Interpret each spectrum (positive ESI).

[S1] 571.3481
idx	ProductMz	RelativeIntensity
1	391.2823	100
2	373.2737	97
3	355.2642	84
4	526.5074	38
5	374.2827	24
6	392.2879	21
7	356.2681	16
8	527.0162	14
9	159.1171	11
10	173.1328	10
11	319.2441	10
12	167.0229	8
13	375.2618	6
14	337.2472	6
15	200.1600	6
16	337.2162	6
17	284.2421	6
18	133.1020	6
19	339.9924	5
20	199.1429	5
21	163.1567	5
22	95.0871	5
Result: Fragments with one fitting formula: 173.1328 C13H17+, 159.1171 C12H15+, 133.1020 C10H13+. Elutes at 248 s.

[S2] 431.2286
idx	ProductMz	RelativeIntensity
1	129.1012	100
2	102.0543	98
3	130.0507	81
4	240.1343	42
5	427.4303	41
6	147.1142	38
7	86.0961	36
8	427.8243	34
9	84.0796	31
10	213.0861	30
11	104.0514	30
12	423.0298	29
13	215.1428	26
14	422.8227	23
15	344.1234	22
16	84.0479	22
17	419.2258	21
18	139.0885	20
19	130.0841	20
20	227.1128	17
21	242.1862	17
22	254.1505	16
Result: Fragments with one fitting formula: 130.0507 C5H8NO3+, 86.0961 C5H12N+. Elutes at 149 s.

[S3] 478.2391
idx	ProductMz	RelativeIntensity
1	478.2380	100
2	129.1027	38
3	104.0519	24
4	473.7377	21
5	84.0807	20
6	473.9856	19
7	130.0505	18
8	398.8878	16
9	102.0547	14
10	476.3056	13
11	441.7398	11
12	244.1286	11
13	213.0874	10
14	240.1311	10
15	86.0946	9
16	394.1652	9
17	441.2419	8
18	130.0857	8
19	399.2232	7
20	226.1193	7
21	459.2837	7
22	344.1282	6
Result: Fragments with one fitting formula: 130.0505 C5H8NO3+, 102.0547 C4H8NO2+, 84.0807 C5H10N+. Elutes at 142 s.

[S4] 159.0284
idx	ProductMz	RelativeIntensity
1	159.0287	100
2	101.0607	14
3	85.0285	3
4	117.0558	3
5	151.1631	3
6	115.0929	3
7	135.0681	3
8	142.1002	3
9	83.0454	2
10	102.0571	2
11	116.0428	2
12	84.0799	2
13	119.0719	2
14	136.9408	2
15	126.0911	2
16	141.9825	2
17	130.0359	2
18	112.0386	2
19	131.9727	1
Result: Neutral losses: C2H2O3 to 85.0285. Fragments with one fitting formula: 85.0285 C4H5O2+. Elutes at 18 s.

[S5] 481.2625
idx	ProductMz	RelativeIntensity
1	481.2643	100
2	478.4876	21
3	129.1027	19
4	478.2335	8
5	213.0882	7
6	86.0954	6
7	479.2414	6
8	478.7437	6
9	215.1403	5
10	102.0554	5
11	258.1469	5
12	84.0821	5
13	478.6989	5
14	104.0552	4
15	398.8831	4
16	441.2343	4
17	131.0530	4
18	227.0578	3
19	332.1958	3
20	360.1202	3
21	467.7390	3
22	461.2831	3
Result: Fragments with one fitting formula: 129.1027 C6H13N2O+, 102.0554 C4H8NO2+. Elutes at 141 s.

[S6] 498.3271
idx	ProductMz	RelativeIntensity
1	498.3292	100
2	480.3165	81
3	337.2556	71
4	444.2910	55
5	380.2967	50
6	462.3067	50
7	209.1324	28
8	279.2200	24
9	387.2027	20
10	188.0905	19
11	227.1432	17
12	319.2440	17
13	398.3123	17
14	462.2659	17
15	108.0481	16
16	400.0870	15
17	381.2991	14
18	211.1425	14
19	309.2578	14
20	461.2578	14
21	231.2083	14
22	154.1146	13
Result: Ion formula probably C27H48NO5S+. Likely class: Steroids and steroid derivatives. Elutes at 269 s.
Peak assignments: 498.3292: C27H48NO5S+ precursor | 480.3165: C27H46NO4S+ | 462.3067: C27H44NO3S+ | 398.3123: C23H44NO2S+ | 380.2967: C26H38NO+ | 319.2440: C24H31+ | 279.2200: C17H29NO2+• | 227.1432: C16H19O+ | 209.1324: C16H17+ | 108.0481: C3H10NOS+
Possible structures for C27H47NO5S [M+H]+ (probability): CC(CCC(=O)NCCS(C)=O)C1CCC2C3C(O)CC4CC(O)CCC4(C)C3CC(O)C12C: 15% | CC(CCC(=O)NCCS(C)(=O)=O)C1CCC2C3C(O)CC4CC(O)CCC4(C)C3CCC12C: 11% | CC(CCC(=O)NCCS(C)(=O)=O)C1CCC2C3CCC4CC(O)CCC4(C)C3CC(O)C12C: 5% | something else: 69%

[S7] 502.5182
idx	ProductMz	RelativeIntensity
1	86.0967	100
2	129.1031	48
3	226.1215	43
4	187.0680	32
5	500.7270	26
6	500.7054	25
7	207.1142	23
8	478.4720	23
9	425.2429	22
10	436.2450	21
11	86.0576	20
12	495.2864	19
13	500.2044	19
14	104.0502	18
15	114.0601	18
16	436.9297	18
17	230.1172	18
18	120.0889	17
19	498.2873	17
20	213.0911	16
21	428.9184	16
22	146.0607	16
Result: Fragments with one fitting formula: 129.1031 C6H13N2O+, 104.0502 C7H6N+, 86.0967 C5H12N+. Elutes at 158 s.

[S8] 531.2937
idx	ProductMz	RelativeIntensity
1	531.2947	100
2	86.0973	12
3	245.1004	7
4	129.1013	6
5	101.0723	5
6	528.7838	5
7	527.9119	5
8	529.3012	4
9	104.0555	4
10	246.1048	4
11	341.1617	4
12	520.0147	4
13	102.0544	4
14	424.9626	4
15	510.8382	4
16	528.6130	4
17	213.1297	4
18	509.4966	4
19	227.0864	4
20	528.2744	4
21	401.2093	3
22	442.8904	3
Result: Fragments with one fitting formula: 102.0544 C4H8NO2+, 86.0973 C5H12N+. Elutes at 155 s.

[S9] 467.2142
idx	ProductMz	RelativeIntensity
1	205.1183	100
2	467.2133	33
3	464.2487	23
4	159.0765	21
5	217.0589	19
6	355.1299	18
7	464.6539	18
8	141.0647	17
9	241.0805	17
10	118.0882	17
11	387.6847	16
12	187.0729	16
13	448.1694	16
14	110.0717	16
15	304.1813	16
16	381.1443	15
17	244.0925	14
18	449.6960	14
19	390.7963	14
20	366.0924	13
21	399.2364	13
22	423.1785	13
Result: Fragments with one fitting formula: 159.0765 C6H11N2O3+. Elutes at 116 s.

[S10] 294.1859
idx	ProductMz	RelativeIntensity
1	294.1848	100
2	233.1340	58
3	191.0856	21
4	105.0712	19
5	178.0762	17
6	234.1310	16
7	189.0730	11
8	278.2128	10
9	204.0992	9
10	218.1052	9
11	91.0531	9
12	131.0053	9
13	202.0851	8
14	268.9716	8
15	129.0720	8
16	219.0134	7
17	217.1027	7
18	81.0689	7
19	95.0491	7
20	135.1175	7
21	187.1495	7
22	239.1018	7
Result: The ion is C20H24NO+. Elutes at 269 s.

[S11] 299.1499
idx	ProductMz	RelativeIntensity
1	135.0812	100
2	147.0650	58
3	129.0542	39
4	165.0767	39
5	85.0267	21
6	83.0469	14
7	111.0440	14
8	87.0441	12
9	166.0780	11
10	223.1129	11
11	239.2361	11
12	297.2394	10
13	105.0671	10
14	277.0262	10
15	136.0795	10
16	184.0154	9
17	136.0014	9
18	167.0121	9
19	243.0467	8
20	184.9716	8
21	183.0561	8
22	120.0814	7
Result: Ion formula probably C15H23O6+. Elutes at 165 s.
Peak assignments: 165.0767: C6H13O5+ | 147.0650: C6H11O4+ | 135.0812: C9H11O+ | 129.0542: C6H9O3+ | 111.0440: C6H7O2+ | 87.0441: C4H7O2+

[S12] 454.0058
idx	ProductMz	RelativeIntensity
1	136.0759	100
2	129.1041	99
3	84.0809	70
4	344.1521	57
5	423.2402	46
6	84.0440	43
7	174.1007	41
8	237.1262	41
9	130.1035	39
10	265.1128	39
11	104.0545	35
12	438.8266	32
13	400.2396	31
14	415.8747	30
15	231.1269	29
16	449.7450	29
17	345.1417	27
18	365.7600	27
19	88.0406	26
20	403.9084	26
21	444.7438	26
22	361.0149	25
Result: Fragments with one fitting formula: 84.0809 C5H10N+, 84.0440 C4H6NO+. Elutes at 157 s.

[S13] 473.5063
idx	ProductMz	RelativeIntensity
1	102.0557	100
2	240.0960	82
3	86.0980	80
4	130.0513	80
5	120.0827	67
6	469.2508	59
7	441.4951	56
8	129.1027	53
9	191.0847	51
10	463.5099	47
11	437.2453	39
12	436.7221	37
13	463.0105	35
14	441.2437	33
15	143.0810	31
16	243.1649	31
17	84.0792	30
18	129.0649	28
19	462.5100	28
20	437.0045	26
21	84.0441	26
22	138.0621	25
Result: Fragments with one fitting formula: 129.1027 C6H13N2O+, 102.0557 C4H8NO2+, 84.0441 C4H6NO+. Elutes at 162 s.

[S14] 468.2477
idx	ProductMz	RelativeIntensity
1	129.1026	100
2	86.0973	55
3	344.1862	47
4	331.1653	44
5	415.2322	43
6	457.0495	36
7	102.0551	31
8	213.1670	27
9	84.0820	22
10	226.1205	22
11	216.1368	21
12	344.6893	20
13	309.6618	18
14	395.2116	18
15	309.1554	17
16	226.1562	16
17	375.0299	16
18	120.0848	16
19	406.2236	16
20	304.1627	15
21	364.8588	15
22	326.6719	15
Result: Fragments with one fitting formula: 102.0551 C4H8NO2+, 86.0973 C5H12N+. Elutes at 128 s.

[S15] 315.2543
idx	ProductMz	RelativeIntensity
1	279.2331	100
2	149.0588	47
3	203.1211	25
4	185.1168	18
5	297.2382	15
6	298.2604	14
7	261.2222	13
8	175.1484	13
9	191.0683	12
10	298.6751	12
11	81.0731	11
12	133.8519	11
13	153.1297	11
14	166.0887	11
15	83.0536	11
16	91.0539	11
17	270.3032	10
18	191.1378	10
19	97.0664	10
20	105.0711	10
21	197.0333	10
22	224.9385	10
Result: Ion formula probably C18H35O4+. Elutes at 373 s.

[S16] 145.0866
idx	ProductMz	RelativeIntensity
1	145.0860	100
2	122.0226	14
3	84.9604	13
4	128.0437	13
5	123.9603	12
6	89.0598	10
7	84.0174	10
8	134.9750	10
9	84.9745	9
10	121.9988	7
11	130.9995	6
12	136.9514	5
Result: C7H13O3+; most likely C7H12O3 as [M+H]+. No structure assigned. Elutes at 103 s.

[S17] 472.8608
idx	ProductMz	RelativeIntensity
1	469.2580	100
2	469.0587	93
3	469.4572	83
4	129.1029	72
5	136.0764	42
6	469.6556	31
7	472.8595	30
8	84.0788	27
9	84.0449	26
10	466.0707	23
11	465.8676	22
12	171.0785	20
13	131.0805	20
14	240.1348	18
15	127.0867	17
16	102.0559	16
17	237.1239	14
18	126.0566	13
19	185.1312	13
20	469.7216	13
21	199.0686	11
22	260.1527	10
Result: Fragments with one fitting formula: 136.0764 C8H10NO+, 129.1029 C6H13N2O+, 102.0559 C4H8NO2+, 84.0449 C4H6NO+. Elutes at 178 s.

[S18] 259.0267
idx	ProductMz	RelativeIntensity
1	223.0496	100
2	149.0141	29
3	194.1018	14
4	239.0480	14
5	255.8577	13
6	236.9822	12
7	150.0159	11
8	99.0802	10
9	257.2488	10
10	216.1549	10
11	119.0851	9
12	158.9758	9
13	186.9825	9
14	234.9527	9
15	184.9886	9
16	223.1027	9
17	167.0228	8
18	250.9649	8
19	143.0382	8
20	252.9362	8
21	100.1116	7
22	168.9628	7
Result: Neutral losses: HCl to 223.0496. Fragments with one fitting formula: 119.0851 C9H11+. Elutes at 179 s.

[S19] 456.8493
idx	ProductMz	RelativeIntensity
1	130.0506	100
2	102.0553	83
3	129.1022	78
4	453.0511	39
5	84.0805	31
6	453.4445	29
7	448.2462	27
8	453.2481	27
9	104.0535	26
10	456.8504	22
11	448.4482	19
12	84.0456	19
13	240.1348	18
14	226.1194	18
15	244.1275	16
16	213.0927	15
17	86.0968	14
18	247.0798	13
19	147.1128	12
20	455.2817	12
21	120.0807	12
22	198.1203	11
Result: Fragments with one fitting formula: 147.1128 C6H15N2O2+, 130.0506 C5H8NO3+, 120.0807 C8H10N+, 102.0553 C4H8NO2+, 86.0968 C5H12N+, 84.0805 C5H10N+, 84.0456 C4H6NO+. Elutes at 131 s.

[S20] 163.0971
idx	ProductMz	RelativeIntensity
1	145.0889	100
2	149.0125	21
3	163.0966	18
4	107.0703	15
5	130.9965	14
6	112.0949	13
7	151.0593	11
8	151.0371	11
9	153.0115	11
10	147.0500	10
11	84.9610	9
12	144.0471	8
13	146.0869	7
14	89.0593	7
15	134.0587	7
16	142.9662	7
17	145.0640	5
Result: Ion formula probably C7H15O4+. This ion alone may not settle the call. Elutes at 105 s.

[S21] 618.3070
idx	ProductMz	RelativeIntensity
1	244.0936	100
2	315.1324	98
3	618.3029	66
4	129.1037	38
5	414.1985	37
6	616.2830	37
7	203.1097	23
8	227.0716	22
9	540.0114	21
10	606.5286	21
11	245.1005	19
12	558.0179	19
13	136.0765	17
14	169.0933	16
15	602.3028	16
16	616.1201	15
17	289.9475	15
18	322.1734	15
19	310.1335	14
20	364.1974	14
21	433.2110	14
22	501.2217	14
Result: Fragments with one fitting formula: 136.0765 C8H10NO+. Elutes at 113 s.

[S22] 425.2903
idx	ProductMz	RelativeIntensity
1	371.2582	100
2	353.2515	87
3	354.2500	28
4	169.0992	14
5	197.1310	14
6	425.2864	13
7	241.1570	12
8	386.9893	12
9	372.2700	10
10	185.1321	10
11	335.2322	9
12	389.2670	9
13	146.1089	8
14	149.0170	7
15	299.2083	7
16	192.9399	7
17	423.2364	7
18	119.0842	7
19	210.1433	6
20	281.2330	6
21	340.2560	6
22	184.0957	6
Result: The ion is C24H41O6+. Some main peaks are unassigned, so the spectrum may be mixed. Elutes at 272 s.

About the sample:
Organism or sample type: Mus musculus
Acquired on: maXis
Preparation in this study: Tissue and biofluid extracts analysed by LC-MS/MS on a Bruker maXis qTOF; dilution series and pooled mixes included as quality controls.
Sample: material: small intestine; treatment: poly I:C, Streptococcus
Project: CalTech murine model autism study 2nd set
